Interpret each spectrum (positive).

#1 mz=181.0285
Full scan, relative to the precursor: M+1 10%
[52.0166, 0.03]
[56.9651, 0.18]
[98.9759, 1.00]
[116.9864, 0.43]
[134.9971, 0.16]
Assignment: Reads as inorganic or metal-containing ion. (p = 0.80). Retention 14.0 min. Energy setting: 35.

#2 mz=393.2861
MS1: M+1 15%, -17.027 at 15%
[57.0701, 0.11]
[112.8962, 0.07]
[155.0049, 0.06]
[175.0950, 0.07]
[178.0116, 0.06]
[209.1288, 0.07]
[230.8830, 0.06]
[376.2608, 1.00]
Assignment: Tentatively CC(C)(C)C(=O)Nc1cc(NC(=O)C(C)(C)C)cc(NC(=O)C(C)(C)C)c1 or a related isomer (C21H33N3O3, [M+NH4]+). (p = 0.51). Retention 14.0 min. Energy setting: 35.
Peak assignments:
- 57.0701 C4H9+
- 209.1288 C11H17N2O2+
- 376.2608 C21H34N3O3+ (loss of NH3)
Chance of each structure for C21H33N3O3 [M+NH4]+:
- CC(C)(C)C(=O)Nc1cc(NC(=O)C(C)(C)C)cc(NC(=O)C(C)(C)C)c1 0.42
- not listed 0.58

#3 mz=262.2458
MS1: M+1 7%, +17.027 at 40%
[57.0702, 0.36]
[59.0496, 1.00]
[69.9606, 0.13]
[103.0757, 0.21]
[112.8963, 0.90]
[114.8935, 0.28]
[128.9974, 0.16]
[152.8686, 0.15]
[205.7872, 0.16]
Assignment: The ion is C15H33O3+. The selected precursor is its M+1 isotope peak. Retention 13.9 min. Energy setting: 35.

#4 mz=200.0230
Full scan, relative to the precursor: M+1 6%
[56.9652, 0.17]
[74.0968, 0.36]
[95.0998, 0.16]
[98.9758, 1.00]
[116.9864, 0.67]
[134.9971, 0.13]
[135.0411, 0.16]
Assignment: Reads as inorganic or metal-containing ion. (p = 0.80). Retention 14.0 min. Energy setting: 35.

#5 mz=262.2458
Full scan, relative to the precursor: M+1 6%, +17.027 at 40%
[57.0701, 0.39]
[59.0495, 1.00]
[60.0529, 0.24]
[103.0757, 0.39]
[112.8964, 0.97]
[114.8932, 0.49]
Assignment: Likely formula C15H32O3 ([M+H]+, ion C15H33O3+). The selected precursor is its M+1 isotope peak. (p = 0.90). Retention 14.0 min. Energy setting: 35.

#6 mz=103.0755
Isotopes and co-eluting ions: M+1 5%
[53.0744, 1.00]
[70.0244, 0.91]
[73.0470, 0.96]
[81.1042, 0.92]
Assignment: Likely formula C5H10O2 ([M+H]+, ion C5H11O2+). Much of the strong signal is not assigned to this ion. Retention 13.9 min. Energy setting: 35.

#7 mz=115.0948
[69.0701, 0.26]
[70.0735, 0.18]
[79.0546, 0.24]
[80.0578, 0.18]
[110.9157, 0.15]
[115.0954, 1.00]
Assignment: The ion is C6H12NO+. The selected precursor is its M+1 isotope peak. The spectrum may be mixed. Retention 14.0 min. Energy setting: 35.

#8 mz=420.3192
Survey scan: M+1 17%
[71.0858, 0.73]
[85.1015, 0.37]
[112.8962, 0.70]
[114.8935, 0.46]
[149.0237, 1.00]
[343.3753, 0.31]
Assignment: Tentatively Diisononyl phthalate, CC(C)CCCCCCOC(=O)c1ccccc1C(=O)OCCCCCCC(C)C or a related isomer (C26H42O4, [M+H]+). The selected precursor is its M+1 isotope peak. (p = 0.54). Retention 14.0 min. Energy setting: 35.

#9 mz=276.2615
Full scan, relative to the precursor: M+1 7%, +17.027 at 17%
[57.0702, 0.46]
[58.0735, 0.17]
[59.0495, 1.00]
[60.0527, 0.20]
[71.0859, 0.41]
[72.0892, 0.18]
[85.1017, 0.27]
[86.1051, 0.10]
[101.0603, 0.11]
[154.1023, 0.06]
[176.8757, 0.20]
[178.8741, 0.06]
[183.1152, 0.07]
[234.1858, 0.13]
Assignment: Likely formula C16H34O3 ([M+H]+, ion C16H35O3+). The selected precursor is its M+1 isotope peak. (p = 0.92). Retention 13.9 min. Energy setting: 35.

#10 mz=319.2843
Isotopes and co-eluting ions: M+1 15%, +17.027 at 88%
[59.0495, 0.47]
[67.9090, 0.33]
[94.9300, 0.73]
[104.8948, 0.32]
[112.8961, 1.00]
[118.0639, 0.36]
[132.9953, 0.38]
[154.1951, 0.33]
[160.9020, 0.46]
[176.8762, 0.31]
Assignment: Tentative composition C18H39O4+. Another ion of the same compound would help confirm this. Much of the strong signal is not assigned to this ion. Retention 14.0 min. Energy setting: 35.

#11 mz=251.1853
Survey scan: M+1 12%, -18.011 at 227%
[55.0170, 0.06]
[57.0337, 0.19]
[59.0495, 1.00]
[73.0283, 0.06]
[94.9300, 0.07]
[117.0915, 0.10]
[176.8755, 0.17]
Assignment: [M+H]+ of C12H26O5; best candidate, uncertain: Tetrapropylene glycol, CC(O)COC(C)COC(C)COC(C)CO. Class: Organooxygen compounds. (p = 0.53). Retention 14.0 min. Energy setting: 35.
Peak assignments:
- 57.0337 C3H5O+
- 59.0495 C3H7O+
- 73.0283 C3H5O2+
- 117.0915 C6H13O2+
Chance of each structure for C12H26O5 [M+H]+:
- Tetrapropylene glycol, CC(O)COC(C)COC(C)COC(C)CO 0.53
- CC(O)COC(C)COCC(C)OCC(C)O 0.06
- 1-[2-[2-(2-hydroxypropoxy)propoxy]propoxy]propan-2-ol, CC(O)COCC(C)OCC(C)OCC(C)O 0.05
- CC(O)COCC(C)OC(C)COCC(C)O 0.05
- 3-[3-[3-(3-hydroxypropoxy)propoxy]propoxy]propan-1-ol, OCCCOCCCOCCCOCCCO 0.05
- not listed 0.26

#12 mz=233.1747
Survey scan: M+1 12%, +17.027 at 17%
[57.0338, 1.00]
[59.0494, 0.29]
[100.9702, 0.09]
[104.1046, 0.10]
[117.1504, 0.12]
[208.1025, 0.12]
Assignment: Tentative composition C12H25O4+. (p = 0.87). Retention 14.0 min. Energy setting: 35.
Peak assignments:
- 57.0338 C3H5O+
- 59.0494 C3H7O+

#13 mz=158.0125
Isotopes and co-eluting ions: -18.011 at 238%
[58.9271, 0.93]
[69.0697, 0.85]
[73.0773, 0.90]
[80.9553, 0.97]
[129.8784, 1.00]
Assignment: Reads as inorganic or metal-containing ion. (p = 0.65). Retention 14.0 min. Energy setting: 35.

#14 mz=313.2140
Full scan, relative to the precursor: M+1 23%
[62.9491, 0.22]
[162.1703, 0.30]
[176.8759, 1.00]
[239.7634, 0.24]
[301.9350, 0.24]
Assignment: The ion is C16H34KO3+. Another ion of the same compound would help confirm this. Much of the strong signal is not assigned to this ion. Retention 14.0 min. Energy setting: 35.

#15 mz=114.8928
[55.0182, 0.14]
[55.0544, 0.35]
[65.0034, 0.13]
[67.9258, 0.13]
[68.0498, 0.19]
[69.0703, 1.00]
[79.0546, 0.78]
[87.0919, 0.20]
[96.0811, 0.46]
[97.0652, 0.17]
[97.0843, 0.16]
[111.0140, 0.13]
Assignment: Formula: undetermined. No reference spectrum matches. The spectrum may be mixed. Retention 14.0 min. Energy setting: 35.

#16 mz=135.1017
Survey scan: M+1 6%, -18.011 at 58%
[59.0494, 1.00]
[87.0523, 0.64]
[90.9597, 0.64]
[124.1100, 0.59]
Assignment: Likely formula C6H14O3 ([M+H]+, ion C6H15O3+). Much of the strong signal is not assigned to this ion. Retention 13.9 min. Energy setting: 35.

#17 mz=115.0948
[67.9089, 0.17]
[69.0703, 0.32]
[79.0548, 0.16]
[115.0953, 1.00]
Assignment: The ion is C6H12NO+. The selected precursor is its M+1 isotope peak. (p = 0.97) The spectrum may be mixed. Retention 13.9 min. Energy setting: 35.

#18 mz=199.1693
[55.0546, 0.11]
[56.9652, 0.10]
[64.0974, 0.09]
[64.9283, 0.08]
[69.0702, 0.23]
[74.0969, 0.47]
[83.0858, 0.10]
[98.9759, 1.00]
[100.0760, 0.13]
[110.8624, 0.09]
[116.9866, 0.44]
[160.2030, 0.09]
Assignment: Tentative composition C12H23O2+. Much of the strong signal is not assigned to this ion. The spectrum may be mixed. Retention 14.0 min. Energy setting: 35.

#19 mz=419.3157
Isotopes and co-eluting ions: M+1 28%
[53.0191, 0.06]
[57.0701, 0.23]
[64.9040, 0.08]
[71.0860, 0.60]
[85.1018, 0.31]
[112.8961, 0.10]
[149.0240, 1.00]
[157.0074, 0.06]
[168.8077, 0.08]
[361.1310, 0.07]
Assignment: Candidate ion formulas, none certain: C26H43O4+, score 0.80. If right, neutral C26H42O4, [M+H]+. Assuming C26H43O4+: assigned ions: 149.0240 C8H5O3+, 85.1018 C6H13+, 71.0860 C5H11+, 57.0701 C4H9+. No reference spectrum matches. Retention 14.0 min. Energy setting: 35.

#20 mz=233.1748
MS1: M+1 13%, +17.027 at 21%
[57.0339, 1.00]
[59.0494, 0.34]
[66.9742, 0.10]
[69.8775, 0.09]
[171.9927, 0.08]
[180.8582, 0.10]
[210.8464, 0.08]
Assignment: Tentative composition C12H25O4+. (p = 0.88). Retention 13.9 min. Energy setting: 35.
Peak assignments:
- 57.0339 C3H5O+
- 59.0494 C3H7O+
Chance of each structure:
- CC=COCC(C)OCC(C)OCC(C)O as [M+H]+ 0.05
- Tetrapropylene glycol, CC(O)COC(C)COC(C)COC(C)CO as [M+H-H2O]+ 0.04
- CC=COC(C)COCC(C)OCC(C)O as [M+H]+ (in silico) 0.03
- 3-[3-(3-prop-2-enoxypropoxy)propoxy]propan-1-ol, C=CCOCCCOCCCOCCCO as [M+H]+ 0.03
- not listed 0.85

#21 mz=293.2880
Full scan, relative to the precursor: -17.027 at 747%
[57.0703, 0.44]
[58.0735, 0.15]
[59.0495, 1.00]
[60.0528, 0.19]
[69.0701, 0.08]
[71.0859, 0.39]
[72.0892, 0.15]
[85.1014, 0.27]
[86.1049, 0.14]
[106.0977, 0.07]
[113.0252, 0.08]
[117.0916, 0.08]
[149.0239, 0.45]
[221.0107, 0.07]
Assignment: Likely formula C16H34O3 ([M+NH4]+, ion C16H38NO3+). The selected precursor is its M+1 isotope peak. (p = 0.89). Retention 14.0 min. Energy setting: 35.

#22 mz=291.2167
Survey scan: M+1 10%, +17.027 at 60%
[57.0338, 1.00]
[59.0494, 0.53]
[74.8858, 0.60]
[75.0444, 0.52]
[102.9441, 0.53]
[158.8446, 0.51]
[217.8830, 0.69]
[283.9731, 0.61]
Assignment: The ion is C15H31O5+. This scan alone may not settle the call. Much of the strong signal is not assigned to this ion. Retention 14.0 min. Energy setting: 35.

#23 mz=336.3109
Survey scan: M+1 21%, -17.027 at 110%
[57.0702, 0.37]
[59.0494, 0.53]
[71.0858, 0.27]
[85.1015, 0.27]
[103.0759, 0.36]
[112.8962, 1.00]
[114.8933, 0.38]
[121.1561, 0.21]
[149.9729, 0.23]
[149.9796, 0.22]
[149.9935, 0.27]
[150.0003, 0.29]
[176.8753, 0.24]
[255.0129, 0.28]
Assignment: Likely formula C18H38O4 ([M+NH4]+, ion C18H42NO4+). Much of the strong signal is not assigned to this ion. Retention 14.0 min. Energy setting: 35.

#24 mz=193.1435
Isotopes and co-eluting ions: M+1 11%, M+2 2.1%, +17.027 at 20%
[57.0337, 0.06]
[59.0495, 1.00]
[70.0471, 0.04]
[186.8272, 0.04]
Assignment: Likely formula C9H20O4 ([M+H]+, ion C9H21O4+). (p = 0.72). Retention 13.9 min. Energy setting: 35.
Peak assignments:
- 57.0337 C3H5O+
- 59.0495 C3H7O+
Chance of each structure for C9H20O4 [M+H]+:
- 2-[2-(2-hydroxypropoxy)propoxy]propan-1-ol, CC(O)COC(C)COC(C)CO 0.30
- CC(CO)OCCCOCCCO (in silico) 0.03
- not listed 0.67

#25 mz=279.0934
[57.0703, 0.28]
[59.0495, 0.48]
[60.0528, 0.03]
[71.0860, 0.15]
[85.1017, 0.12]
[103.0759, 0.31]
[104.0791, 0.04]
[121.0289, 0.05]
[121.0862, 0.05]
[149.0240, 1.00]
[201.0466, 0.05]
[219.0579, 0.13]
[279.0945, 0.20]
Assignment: Tentative composition C18H16OP+. Much of the strong signal is not assigned to this ion. The spectrum may be mixed. Retention 14.0 min. Energy setting: 35.

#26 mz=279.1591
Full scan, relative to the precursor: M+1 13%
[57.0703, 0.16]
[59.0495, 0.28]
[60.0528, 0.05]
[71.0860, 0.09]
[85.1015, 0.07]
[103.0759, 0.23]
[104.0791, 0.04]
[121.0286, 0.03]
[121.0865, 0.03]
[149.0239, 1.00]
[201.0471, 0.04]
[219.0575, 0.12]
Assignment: Likely formula C16H22O4 ([M+H]+, ion C16H23O4+). (p = 0.78). Retention 14.0 min. Energy setting: 35.
Peak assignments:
- 57.0703 C4H9+
- 59.0495 C3H7O+
- 71.0860 C5H11+
- 85.1015 C6H13+
- 103.0759 C5H11O2+
- 149.0239 C8H5O3+
Chance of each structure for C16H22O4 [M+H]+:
- Octyl hydrogen phthalate, CCCCCCCCOC(=O)c1ccccc1C(=O)O 0.16
- Diisobutyl phthalate, CC(C)COC(=O)c1ccccc1C(=O)OCC(C)C 0.07
- Dibutyl phthalate, CCCCOC(=O)c1ccccc1C(=O)OCCCC 0.07
- not listed 0.70

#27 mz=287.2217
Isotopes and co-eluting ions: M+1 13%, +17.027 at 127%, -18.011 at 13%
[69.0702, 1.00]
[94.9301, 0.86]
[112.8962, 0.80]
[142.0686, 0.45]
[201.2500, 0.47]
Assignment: The ion is C16H31O4+. Much of the strong signal is not assigned to this ion. Retention 14.0 min. Energy setting: 35.

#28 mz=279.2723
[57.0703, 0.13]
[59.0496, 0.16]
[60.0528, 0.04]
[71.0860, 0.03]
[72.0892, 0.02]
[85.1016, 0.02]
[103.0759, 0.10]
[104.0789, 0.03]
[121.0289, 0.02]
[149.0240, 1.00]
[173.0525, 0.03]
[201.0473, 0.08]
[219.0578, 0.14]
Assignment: The ion is C15H36NO3+. The selected precursor is its M+1 isotope peak. The spectrum may be mixed. Retention 14.0 min. Energy setting: 35.

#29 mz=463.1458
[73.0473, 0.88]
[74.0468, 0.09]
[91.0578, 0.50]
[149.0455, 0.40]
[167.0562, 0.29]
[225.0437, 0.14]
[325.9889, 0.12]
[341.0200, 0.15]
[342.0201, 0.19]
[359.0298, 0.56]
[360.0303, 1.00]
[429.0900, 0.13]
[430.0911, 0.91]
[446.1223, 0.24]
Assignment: Reads as siloxane background ion. (p = 0.95). Retention 14.0 min. Energy setting: 35.

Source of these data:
Source: Vibrio cholerae
Instrument: Thermo Fusion Orbitrap
This injection: strain: N16961 background; method: hilic pos; material: bacterial cells; factor: mutanat; sample source: Bacterial origin
Project: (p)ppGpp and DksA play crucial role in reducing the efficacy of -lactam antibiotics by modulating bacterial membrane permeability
